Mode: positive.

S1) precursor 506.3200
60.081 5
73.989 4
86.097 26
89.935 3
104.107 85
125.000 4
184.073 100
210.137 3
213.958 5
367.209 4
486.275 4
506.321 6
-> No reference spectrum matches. Formula candidates: C25H45N3NaO6+ (80% of fragment height). Fragments with one fitting formula: 104.107 C5H14NO+, 86.097 C5H12N+. RT = 5.8 min

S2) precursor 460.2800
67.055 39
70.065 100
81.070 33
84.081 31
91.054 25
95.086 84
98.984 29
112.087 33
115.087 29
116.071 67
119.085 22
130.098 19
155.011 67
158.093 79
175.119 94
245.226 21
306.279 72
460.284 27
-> Ion formula probably C23H43NO6P+. A better scan would help confirm this. RT = 5.9 min.
Peak formulas, by exact mass: 460.284 precursor; 306.279 C20H36NO+ loss of C3H7O5P; 245.226 C18H29+; 155.011 C3H8O5P+; 119.085 C9H11+; 116.071 C5H10NO2+; 98.984 H4O4P+; 95.086 C7H11+; 91.054 C7H7+; 84.081 C5H10N+; 81.070 C6H9+; 70.065 C4H8N+; 67.055 C5H7+

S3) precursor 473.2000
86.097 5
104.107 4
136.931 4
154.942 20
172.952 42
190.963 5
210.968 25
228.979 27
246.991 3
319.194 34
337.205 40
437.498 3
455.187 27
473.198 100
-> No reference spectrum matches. No formula scored well. Fragments with one fitting formula: 104.107 C5H14NO+, 86.097 C5H12N+. RT = 5.9 min

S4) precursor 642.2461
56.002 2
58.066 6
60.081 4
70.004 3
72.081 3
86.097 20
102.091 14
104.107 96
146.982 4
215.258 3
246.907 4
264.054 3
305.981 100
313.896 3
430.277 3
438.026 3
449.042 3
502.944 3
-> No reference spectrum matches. No formula scored well. Fragments with one fitting formula: 104.107 C5H14NO+, 102.091 C5H12NO+, 86.097 C5H12N+, 58.066 C3H8N+. RT = 5.9 min

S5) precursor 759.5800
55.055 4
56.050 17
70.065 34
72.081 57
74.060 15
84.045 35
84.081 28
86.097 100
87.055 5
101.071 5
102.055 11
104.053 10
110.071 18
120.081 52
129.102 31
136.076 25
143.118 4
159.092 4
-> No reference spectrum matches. No formula scored well. Fragments with one fitting formula: 136.076 C8H10NO+, 120.081 C8H10N+, 110.071 C5H8N3+, 102.055 C4H8NO2+, 86.097 C5H12N+, 84.081 C5H10N+, 84.045 C4H6NO+, 74.060 C3H8NO+, 72.081 C4H10N+, 70.065 C4H8N+, 56.050 C3H6N+. RT = 5.7 min

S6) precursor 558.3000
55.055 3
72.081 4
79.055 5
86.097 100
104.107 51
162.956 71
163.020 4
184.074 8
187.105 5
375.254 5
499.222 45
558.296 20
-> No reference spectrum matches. No formula scored well. Fragments with one fitting formula: 104.107 C5H14NO+, 86.097 C5H12N+, 79.055 C6H7+. RT = 5.9 min

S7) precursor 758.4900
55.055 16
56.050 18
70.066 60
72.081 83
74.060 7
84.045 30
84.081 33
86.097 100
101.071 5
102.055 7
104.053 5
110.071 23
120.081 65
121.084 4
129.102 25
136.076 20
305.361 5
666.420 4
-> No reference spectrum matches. No formula scored well. Fragments with one fitting formula: 136.076 C8H10NO+, 120.081 C8H10N+, 110.071 C5H8N3+, 102.055 C4H8NO2+, 101.071 C4H9N2O+, 86.097 C5H12N+, 84.081 C5H10N+, 84.045 C4H6NO+, 74.060 C3H8NO+, 72.081 C4H10N+, 70.066 C4H8N+, 56.050 C3H6N+, 55.055 C4H7+. RT = 5.7 min

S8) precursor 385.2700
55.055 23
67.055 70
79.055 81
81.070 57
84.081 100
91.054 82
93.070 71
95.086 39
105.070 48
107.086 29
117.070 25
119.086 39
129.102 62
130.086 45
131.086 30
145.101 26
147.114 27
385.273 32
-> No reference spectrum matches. Formula candidates: C20H37N2O5+ (96% of fragment height). Top candidate: [M+H]+ of C20H36N2O5. Assuming C20H37N2O5+: fragments: 147.114 C6H15N2O2+, 145.101 C11H13+, 131.086 C10H11+, 130.086 C6H12NO2+, 119.086 C9H11+, 117.070 C9H9+, 107.086 C8H11+, 105.070 C8H9+, 95.086 C7H11+, 93.070 C7H9+, 91.054 C7H7+, 84.081 C5H10N+, 81.070 C6H9+, 79.055 C6H7+, 67.055 C5H7+, 55.055 C4H7+. RT = 6.0 min

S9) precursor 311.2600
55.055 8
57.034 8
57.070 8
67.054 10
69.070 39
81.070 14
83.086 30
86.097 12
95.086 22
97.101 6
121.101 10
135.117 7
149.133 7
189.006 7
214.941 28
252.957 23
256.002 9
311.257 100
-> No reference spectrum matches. No formula scored well. Fragments with one fitting formula: 149.133 C11H17+, 97.101 C7H13+, 95.086 C7H11+, 86.097 C5H12N+, 83.086 C6H11+, 81.070 C6H9+, 69.070 C5H9+, 67.054 C5H7+, 57.070 C4H9+, 57.034 C3H5O+, 55.055 C4H7+. RT = 5.8 min

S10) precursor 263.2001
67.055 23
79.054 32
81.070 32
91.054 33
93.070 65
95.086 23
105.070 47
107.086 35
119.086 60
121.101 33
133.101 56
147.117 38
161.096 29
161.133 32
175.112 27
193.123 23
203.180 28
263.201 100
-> Tentatively the lipid FA 17:3;O (C17H28O3, [M+H-H2O]+). RT = 5.7 min.
Peak formulas, by exact mass: 263.201 precursor; 203.180 C15H23+ loss of C2H4O2; 193.123 C12H17O2+ loss of C5H10; 175.112 C12H15O+ loss of C5H12O; 161.133 C12H17+ loss of C5H10O2; 161.096 C11H13O+ loss of C6H14O; 147.117 C11H15+ loss of C6H12O2; 133.101 C10H13+ loss of C7H14O2; 121.101 C9H13+ loss of C8H14O2; 119.086 C9H11+ loss of C8H16O2; 107.086 C8H11+ loss of C9H16O2; 105.070 C8H9+ loss of C9H18O2; 95.086 C7H11+ loss of C10H16O2; 93.070 C7H9+ loss of C10H18O2; 91.054 C7H7+ loss of C10H20O2; 81.070 C6H9+ loss of C11H18O2; 79.054 C6H7+ loss of C11H20O2; 67.055 C5H7+ loss of C12H20O2

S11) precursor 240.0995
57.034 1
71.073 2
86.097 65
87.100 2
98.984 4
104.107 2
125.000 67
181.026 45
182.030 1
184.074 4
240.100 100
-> Tentatively C[N+](C)(C)CCOP(=O)(O)OCCC=O or a related isomer (C8H19NO5P, [M]+). Likely class: Organic phosphoric acids and derivatives. RT = 5.9 min.
Peak formulas, by exact mass: 240.100 precursor; 184.074 C5H15NO4P+ loss of C3H4O; 181.026 C5H10O5P+ loss of C3H9N; 125.000 C2H6O4P+ loss of C6H13NO; 98.984 H4O4P+ loss of C8H15NO; 86.097 C5H12N+ loss of C3H7O5P
Structure candidates, most likely first: Glycero-3-phosphocholine, C[N+](C)(C)CCOP(=O)([O-])OCC(O)CO as [M+H-H2O]+ 0.30; C[N+](C)(C)CCOP(=O)(O)OCCC=O as [M]+ 0.21; C[N+](C)(C)CCOP(=O)([O-])OCC1CO1 as [M+H]+ 0.06; 2-oxopropyl 2-(trimethylazaniumyl)ethyl phosphate, CC(=O)COP(=O)([O-])OCC[N+](C)(C)C as [M]+ 0.06; other 0.37

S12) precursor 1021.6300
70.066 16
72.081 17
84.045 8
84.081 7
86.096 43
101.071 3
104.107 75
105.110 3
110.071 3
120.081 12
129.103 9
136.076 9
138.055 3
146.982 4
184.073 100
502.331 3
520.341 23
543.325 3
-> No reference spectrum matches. No formula scored well. Fragments with one fitting formula: 136.076 C8H10NO+, 120.081 C8H10N+, 104.107 C5H14NO+, 86.096 C5H12N+, 84.081 C5H10N+, 84.045 C4H6NO+, 72.081 C4H10N+, 70.066 C4H8N+. RT = 6.0 min

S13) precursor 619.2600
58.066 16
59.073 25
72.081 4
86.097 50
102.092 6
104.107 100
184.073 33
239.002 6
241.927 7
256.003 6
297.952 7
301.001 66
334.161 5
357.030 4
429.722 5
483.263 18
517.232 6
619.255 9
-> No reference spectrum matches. No formula scored well. Fragments with one fitting formula: 104.107 C5H14NO+, 102.092 C5H12NO+, 86.097 C5H12N+, 58.066 C3H8N+. RT = 6.0 min

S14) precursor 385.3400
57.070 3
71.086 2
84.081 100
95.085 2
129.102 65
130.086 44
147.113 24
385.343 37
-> Likely Lys-C16:0, CCCCCCCCCCCCCCCC(=O)NC(CCCCN)C(=O)O or a close isomer (C22H44N2O3, [M+H]+). Likely class: Carboxylic acids and derivatives. RT = 5.8 min.
Peak formulas, by exact mass: 385.343 precursor; 147.113 C6H15N2O2+; 130.086 C6H12NO2+; 84.081 C5H10N+
Structure candidates for C22H44N2O3 [M+H]+, most likely first: Lys-C16:0, CCCCCCCCCCCCCCCC(=O)NC(CCCCN)C(=O)O 0.76; 2-amino-6-(hexadecanoylamino)hexanoic acid, CCCCCCCCCCCCCCCC(=O)NCCCCC(N)C(=O)O 0.04; other 0.20

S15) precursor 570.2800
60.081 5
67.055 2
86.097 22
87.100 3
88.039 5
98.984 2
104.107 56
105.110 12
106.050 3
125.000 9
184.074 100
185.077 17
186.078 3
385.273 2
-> Tentatively the lipid LPS 22:6 (C28H44NO9P, [M+H]+). RT = 6.1 min.
Peak formulas, by exact mass: 184.074 C5H15NO4P+; 125.000 C2H6O4P+; 104.107 C5H14NO+; 88.039 C3H6NO2+; 86.097 C5H12N+; 60.081 C3H10N+

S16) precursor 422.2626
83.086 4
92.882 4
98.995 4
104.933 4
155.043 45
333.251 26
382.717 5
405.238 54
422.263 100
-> Tentatively CCCCCCCCCCCCCC(=O)NCC(=O)NC(CC(N)=O)C(=O)O or a related isomer (C20H37N3O5, [M+Na]+). Likely class: Carboxylic acids and derivatives. RT = 5.8 min.
Peak formulas, by exact mass: 422.263 precursor; 405.238 C20H34N2NaO5+ loss of NH3; 333.251 C18H34N2NaO2+ loss of C2H3NO3; 155.043 C4H8N2NaO3+; 83.086 C6H11+
Structure candidates for C20H37N3O5 [M+Na]+, most likely first: CCCCCCCCCCCCCC(=O)NCC(=O)NC(CC(N)=O)C(=O)O 0.21; other 0.79

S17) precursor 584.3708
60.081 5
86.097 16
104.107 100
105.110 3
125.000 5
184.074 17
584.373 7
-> Ion formula probably C31H55NO7P+. Likely class: Glycerophospholipids. RT = 6.0 min.
Peak formulas, by exact mass: 584.373 precursor; 184.074 C5H15NO4P+; 125.000 C2H6O4P+; 104.107 C5H14NO+; 86.097 C5H12N+; 60.081 C3H10N+

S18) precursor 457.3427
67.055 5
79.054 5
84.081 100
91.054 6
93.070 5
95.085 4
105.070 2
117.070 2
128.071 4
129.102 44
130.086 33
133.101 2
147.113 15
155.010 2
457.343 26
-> Tentatively the lipid FA 22:6 amide of lysine (C28H44N2O3, [M+H]+). RT = 5.7 min.
Peak formulas, by exact mass: 457.343 precursor; 147.113 C6H15N2O2+; 130.086 C6H12NO2+; 128.071 C6H10NO2+; 95.085 C7H11+; 93.070 C7H9+; 91.054 C7H7+; 84.081 C5H10N+; 79.054 C6H7+; 67.055 C5H7+

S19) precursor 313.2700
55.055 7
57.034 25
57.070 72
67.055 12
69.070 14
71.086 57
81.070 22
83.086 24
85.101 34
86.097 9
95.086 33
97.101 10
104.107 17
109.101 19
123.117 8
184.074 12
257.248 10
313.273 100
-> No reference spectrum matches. No formula scored well. Fragments with one fitting formula: 109.101 C8H13+, 104.107 C5H14NO+, 97.101 C7H13+, 95.086 C7H11+, 86.097 C5H12N+, 85.101 C6H13+, 83.086 C6H11+, 81.070 C6H9+, 71.086 C5H11+, 69.070 C5H9+, 67.055 C5H7+, 57.070 C4H9+, 57.034 C3H5O+, 55.055 C4H7+. RT = 6.1 min

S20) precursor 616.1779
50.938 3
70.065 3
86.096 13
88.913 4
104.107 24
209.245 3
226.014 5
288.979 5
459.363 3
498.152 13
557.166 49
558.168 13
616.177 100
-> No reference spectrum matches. No formula scored well. Fragments with one fitting formula: 104.107 C5H14NO+, 86.096 C5H12N+, 70.065 C4H8N+. RT = 5.8 min

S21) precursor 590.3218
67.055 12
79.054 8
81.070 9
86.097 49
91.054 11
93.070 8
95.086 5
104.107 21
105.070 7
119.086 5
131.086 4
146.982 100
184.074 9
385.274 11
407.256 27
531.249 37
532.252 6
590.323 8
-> Tentatively the lipid LPC 22:6 (C30H50NO7P, [M+Na]+). RT = 5.9 min.
Peak formulas, by exact mass: 590.323 precursor; 531.249 C27H41NaO7P+ loss of C3H9N; 385.274 C25H37O3+; 146.982 C2H5NaO4P+; 131.086 C10H11+; 119.086 C9H11+; 105.070 C8H9+; 104.107 C5H14NO+; 95.086 C7H11+; 93.070 C7H9+; 91.054 C7H7+; 86.097 C5H12N+; 81.070 C6H9+; 79.054 C6H7+; 67.055 C5H7+

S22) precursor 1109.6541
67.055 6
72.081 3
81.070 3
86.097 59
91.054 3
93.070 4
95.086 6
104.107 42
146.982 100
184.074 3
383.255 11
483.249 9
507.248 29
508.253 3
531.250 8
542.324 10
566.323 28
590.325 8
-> Ion formula probably C56H100N2NaO14P2+. Likely class: Glycerophospholipids. RT = 6.0 min.
Peak formulas, by exact mass: 146.982 C2H5NaO4P+; 104.107 C5H14NO+; 95.086 C7H11+; 86.097 C5H12N+; 67.055 C5H7+

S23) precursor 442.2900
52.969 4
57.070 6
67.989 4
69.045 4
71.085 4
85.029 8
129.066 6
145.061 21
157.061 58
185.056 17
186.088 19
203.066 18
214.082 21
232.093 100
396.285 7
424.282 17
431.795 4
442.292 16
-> Ion formula probably C22H40N3O6+. This ion alone may not settle the call. RT = 5.7 min.
Peak formulas, by exact mass: 442.292 precursor; 424.282 C22H38N3O5+ loss of H2O; 396.285 C21H38N3O4+ loss of CH2O2; 232.093 C8H14N3O5+; 214.082 C8H12N3O4+; 203.066 C7H11N2O5+; 186.088 C7H12N3O3+; 185.056 C7H9N2O4+; 157.061 C6H9N2O3+; 145.061 C5H9N2O3+; 129.066 C5H9N2O2+; 85.029 C4H5O2+; 71.085 C5H11+; 69.045 C3H5N2+; 57.070 C4H9+

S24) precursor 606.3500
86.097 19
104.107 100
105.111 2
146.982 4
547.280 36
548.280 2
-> Tentatively the lipid LPC 23:5 (C31H54NO7P, [M+Na]+). RT = 6.0 min.
Peak formulas, by exact mass: 547.280 C28H45NaO7P+ loss of C3H9N; 146.982 C2H5NaO4P+; 104.107 C5H14NO+; 86.097 C5H12N+

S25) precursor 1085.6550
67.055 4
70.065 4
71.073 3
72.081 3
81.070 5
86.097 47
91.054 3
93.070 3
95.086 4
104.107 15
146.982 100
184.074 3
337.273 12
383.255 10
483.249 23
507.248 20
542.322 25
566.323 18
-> Tentatively the lipid LPC 19:3 (C27H50NO7P, [2M+Na]+). This ion alone may not settle the call. RT = 5.9 min.
Peak formulas, by exact mass: 146.982 C2H5NaO4P+; 104.107 C5H14NO+; 95.086 C7H11+; 86.097 C5H12N+; 81.070 C6H9+; 67.055 C5H7+

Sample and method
Sample origin: Mus musculus
Acquired on: Q Exactive
Method: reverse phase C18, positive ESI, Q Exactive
Extract: methanol-water (1:1)
Material: duodenum
Study: ABX 3D Mouse Plates 1-16
Repository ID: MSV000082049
